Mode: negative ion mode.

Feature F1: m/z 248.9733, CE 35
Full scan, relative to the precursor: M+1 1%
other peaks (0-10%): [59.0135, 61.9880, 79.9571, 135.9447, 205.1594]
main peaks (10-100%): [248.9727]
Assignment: Likely inorganic or metal-containing ion. A better scan would help confirm this. Retention time: 111 s.

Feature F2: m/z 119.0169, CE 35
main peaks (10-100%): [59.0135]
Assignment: Ion C4H7O2S-, likely [M-H]- of C4H8O2S; structure open. The spectrum may be mixed. Retention time: 111 s.
Structure candidates for C4H8O2S [M-H]-, most likely first: 0.21 3-(Methylthio)propionic acid, CSCCC(=O)O; 0.03 2-sulfanylethyl acetate, CC(=O)OCCS; 0.76 something else
Annotated peaks: 59.0135 = C2H3O2- (loss of C2H4S)

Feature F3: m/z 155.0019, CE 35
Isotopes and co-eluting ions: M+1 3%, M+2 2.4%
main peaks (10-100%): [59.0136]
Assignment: Ion formula probably C3H7O5S-. The call may need more than this one scan. Retention time: 111 s.
Structure candidates for C3H8O5S [M-H]-, most likely first: 0.45 LLQ, O=S(=O)(O)CC(O)CO; 0.03 2,2-dihydroxypropane-1-sulfonic acid, CC(O)(O)CS(=O)(=O)O; 0.52 something else
Annotated peaks: 59.0136 = C2H3O2- (loss of CH4O3S)

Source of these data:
Organism: Homo sapiens
Acquired on: Thermo Orbitrap Fusion Lumos Tribrid
Material: pre-infusion CD19 CAR-T cells
Method: HILIC negative mode
Clinical group: leukemia
Run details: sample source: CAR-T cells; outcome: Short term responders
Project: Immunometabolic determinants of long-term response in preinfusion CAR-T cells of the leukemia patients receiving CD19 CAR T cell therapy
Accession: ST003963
